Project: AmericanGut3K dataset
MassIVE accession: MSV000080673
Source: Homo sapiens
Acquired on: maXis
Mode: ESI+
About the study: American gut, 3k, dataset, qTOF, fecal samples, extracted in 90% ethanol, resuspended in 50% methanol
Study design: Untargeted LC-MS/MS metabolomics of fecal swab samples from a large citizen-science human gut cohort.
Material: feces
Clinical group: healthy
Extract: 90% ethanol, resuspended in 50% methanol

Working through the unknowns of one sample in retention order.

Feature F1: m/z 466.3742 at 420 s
**Big peaks (>50%)** 255.2326 [C16H31O2+]
**Mid-size peaks (15-50%)** 256.2362
**Small peaks (<15%)** 449.3499
Assignment: [M+NH4]+ of C24H48O7; a weak lead is CCCCCCCCCCCCCC(=O)OCCOCCOCCOCCOCCO or something close to it. Likely class: Fatty Acyls. (p = 0.67).
Ranked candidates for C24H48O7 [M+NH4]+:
- CCCCCCCCCCCCCC(=O)OCCOCCOCCOCCOCCO (0.67)
- none of these (0.33)

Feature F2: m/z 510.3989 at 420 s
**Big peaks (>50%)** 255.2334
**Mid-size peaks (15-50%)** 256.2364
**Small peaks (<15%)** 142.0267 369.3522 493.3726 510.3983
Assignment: Best ion formula, uncertain: C26H56NO8+. The call may need more than this one scan.

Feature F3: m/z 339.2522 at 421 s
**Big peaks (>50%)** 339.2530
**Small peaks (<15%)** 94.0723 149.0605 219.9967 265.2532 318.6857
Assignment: Best ion formula, uncertain: C20H35O4+.

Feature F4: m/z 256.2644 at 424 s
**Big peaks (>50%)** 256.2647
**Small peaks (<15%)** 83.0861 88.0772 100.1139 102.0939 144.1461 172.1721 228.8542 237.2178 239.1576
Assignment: C16H34NO+; most likely C16H33NO as [M+H]+. No structure assigned.

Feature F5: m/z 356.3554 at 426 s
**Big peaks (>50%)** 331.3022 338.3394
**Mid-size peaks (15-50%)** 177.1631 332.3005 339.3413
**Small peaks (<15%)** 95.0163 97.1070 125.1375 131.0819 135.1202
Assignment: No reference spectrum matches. Formula: undetermined.

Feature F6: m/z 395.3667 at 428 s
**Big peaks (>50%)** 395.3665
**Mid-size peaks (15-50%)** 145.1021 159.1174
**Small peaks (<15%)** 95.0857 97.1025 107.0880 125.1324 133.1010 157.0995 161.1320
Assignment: Best ion formula, uncertain: C29H47+. This scan alone may not settle the call.

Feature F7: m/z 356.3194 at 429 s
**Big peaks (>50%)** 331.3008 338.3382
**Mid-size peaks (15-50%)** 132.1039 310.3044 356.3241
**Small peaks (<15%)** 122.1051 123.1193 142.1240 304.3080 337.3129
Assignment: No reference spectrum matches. Formula: undetermined.

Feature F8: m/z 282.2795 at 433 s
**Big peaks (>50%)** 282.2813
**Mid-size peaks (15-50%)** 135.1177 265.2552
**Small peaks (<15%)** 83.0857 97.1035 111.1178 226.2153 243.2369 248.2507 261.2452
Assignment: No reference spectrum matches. Formula: undetermined. Low-mass fragments fit 83.0857 C6H11+.

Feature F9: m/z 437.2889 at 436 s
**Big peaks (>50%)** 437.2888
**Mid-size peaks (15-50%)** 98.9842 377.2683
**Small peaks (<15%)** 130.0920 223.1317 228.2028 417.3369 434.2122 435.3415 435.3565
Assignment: Best ion formula, uncertain: C23H42NaO6+. This scan alone may not settle the call.

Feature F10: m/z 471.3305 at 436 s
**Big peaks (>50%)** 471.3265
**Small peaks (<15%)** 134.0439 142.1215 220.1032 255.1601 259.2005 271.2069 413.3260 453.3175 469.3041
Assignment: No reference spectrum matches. Formula: undetermined. Losses from the precursor: H2O to 453.3175.

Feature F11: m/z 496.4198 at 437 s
**Big peaks (>50%)** 479.3945 [C26H55O7+]
**Mid-size peaks (15-50%)** 89.0589 133.0856 177.1118 480.3975 496.4222 [C26H58NO7+ (precursor)]
**Small peaks (<15%)** 85.1019 [C6H13+] 283.1773 329.2975 494.3016
Assignment: [M+NH4]+ of C26H54O7; a weak lead is 3,6,9,12,15,18-Hexaoxadotriacontan-1-ol, CCCCCCCCCCCCCCOCCOCCOCCOCCOCCOCCO or something close to it. (p = 0.63).
Ranked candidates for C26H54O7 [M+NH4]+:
- 3,6,9,12,15,18-Hexaoxadotriacontan-1-ol, CCCCCCCCCCCCCCOCCOCCOCCOCCOCCOCCO (0.63)
- none of these (0.37)

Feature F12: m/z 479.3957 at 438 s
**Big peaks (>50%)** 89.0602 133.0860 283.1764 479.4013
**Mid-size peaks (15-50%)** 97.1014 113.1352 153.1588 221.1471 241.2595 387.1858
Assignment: Best ion formula, uncertain: C26H55O7+. This scan alone may not settle the call.

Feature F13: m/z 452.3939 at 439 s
**Big peaks (>50%)** 435.3686 [C24H51O6+]
**Mid-size peaks (15-50%)** 98.9844 177.1120 436.3692
**Small peaks (<15%)** 89.0582 133.0867 239.1478 [C10H23O6+] 329.3023 367.2386 437.3773
Assignment: C24H54NO6+; most likely C24H50O6 as [M+NH4]+. No structure assigned. This scan alone may not settle the call. (p = 0.91).
Ranked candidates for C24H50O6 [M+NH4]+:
- CCCCCCCCCCCCCCOCCOCCOCCOCCOCCO (0.47)
- none of these (0.53)

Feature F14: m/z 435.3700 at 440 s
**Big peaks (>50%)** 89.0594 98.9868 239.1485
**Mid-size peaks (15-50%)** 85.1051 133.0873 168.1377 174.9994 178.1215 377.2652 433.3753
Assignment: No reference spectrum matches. Formula: undetermined. Low-mass fragments fit 89.0594 C4H9O2+.

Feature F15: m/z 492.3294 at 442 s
**Big peaks (>50%)** 283.2628 [C18H35O2+]
**Mid-size peaks (15-50%)** 89.0606 284.2697
**Small peaks (<15%)** 124.0834 133.0842 171.1422 177.1117 239.2389 255.2325 [C16H31O2+] 490.3513
Assignment: Best ion formula, uncertain: C28H46NO6+. This scan alone may not settle the call. (p = 0.72)

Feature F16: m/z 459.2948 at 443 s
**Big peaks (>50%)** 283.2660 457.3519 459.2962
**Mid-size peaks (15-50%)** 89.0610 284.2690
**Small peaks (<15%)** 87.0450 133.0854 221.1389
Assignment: Best ion formula, uncertain: C24H43O8+. This scan alone may not settle the call.

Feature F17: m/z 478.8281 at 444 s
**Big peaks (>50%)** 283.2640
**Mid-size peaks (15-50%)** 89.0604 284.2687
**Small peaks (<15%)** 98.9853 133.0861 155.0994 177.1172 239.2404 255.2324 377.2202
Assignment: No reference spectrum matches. Formula: undetermined. Low-mass fragments fit 89.0604 C4H9O2+.

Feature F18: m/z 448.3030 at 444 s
**Big peaks (>50%)** 283.2637 [C18H35O2+]
**Mid-size peaks (15-50%)** 133.0878 284.2705 319.2623 [C21H35O2+]
**Small peaks (<15%)** 89.0612 98.9775 177.1147 199.1605 239.2369 [C16H31O+] 255.2370
Assignment: Best ion formula, uncertain: C26H42NO5+. This scan alone may not settle the call. (p = 0.79)

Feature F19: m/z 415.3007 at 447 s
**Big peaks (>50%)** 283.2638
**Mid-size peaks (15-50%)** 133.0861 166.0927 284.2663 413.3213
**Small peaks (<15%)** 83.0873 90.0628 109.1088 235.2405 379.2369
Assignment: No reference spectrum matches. Formula: undetermined.

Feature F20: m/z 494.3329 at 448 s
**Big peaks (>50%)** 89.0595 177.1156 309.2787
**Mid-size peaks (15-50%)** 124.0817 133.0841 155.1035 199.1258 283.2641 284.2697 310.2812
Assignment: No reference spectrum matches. Formula: undetermined. Low-mass fragments fit 89.0595 C4H9O2+.

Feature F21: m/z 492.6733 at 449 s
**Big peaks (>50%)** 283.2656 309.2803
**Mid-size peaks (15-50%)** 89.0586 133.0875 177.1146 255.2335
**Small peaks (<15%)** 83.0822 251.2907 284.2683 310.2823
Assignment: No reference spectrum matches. Formula: undetermined. Low-mass fragments fit 89.0586 C4H9O2+.

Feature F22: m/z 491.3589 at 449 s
**Big peaks (>50%)** 283.2639 [C18H35O2+]
**Mid-size peaks (15-50%)** 284.2672
**Small peaks (<15%)** 89.0588 [C4H9O2+] 133.0835 309.2782 [C20H37O2+]
Assignment: [M+H]+ of C26H50O8; a weak lead is CCCCCCCCCCCCCCCC(=O)OCCOCCOCCOCCOCC(=O)O or something close to it. This scan alone may not settle the call. (p = 0.67).
Ranked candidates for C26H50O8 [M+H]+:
- CCCCCCCCCCCCCCCC(=O)OCCOCCOCCOCCOCC(=O)O (0.67)
- none of these (0.33)

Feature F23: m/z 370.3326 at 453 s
**Big peaks (>50%)** 132.1019 [C6H14NO2+]
**Mid-size peaks (15-50%)** 86.0974 133.1022 283.2608 [C18H35O2+]
**Small peaks (<15%)** 156.0641 189.1635 [C14H21+] 324.3217 352.3315 368.7492 370.3303 [C22H44NO3+ (precursor)]
Assignment: The ion is C22H44NO3+. This scan alone may not settle the call. (p = 0.97)

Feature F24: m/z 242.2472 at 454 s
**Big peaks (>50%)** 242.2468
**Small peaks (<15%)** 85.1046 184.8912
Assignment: Best ion formula, uncertain: C15H32NO+. This scan alone may not settle the call.

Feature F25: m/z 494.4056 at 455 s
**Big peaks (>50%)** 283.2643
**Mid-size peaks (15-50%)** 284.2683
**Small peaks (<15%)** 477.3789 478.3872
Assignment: The ion is C26H56NO7+. Much of the strong signal is not assigned to this ion.

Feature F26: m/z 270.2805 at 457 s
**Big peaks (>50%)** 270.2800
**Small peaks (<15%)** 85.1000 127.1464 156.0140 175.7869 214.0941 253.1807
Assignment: Best ion formula, uncertain: C17H36NO+. This scan alone may not settle the call.

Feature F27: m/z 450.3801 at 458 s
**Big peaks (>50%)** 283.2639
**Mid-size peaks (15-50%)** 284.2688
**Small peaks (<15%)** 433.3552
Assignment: The ion is C24H52NO6+. Much of the strong signal is not assigned to this ion.

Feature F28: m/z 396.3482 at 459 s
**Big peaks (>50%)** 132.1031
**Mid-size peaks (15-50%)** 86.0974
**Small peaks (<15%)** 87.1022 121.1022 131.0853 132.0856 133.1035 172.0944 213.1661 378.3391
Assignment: The ion is C24H46NO3+. This scan alone may not settle the call.

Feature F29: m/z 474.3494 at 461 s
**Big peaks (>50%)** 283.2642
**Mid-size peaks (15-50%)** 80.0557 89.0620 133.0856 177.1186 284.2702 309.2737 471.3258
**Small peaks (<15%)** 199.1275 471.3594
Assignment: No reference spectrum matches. Formula: undetermined.

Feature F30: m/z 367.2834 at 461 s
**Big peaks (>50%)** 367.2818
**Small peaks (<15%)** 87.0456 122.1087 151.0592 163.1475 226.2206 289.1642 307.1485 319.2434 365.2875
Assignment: Best ion formula, uncertain: C20H40NaO4+. This scan alone may not settle the call.

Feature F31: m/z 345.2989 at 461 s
**Big peaks (>50%)** 283.2642 [C18H35O2+]
**Small peaks (<15%)** 85.1035 93.0697 [C7H9+] 97.0992 165.1646 187.1475 [C14H19+] 239.2333 284.2747 309.3208 343.2115
Assignment: Best ion formula, uncertain: C20H41O4+. (p = 0.87).
Ranked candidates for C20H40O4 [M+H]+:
- 2-(2-hydroxyethoxy)ethyl hexadecanoate, CCCCCCCCCCCCCCCC(=O)OCCOCCO (0.25)
- 2-(2-hydroxyethoxy)ethyl 2-hexyldecanoate, CCCCCCCCC(CCCCCC)C(=O)OCCOCCO (0.07)
- methyl 18-(hydroxymethoxy)octadecanoate, COC(=O)CCCCCCCCCCCCCCCCCOCO (0.07)
- 2-hydroxyethyl 9-hydroxyoctadecanoate, CCCCCCCCCC(O)CCCCCCCC(=O)OCCO (0.06)
- ethyl 16-(methoxymethoxy)hexadecanoate, CCOC(=O)CCCCCCCCCCCCCCCOCOC (0.04)
- none of these (0.51)

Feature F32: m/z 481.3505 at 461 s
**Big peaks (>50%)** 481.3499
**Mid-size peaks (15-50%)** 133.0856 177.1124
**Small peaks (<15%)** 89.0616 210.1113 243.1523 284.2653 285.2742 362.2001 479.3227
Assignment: The ion is C26H50NaO6+. This ion alone may not settle the call.

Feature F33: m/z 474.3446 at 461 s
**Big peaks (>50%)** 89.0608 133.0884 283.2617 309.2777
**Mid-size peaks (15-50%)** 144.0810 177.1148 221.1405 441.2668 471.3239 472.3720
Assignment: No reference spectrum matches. Formula: undetermined. Low-mass fragments fit 144.0810 C10H10N+.

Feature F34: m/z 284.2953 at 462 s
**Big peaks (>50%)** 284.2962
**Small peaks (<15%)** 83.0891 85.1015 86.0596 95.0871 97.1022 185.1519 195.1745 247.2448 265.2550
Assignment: Best ion formula, uncertain: C18H38NO+.
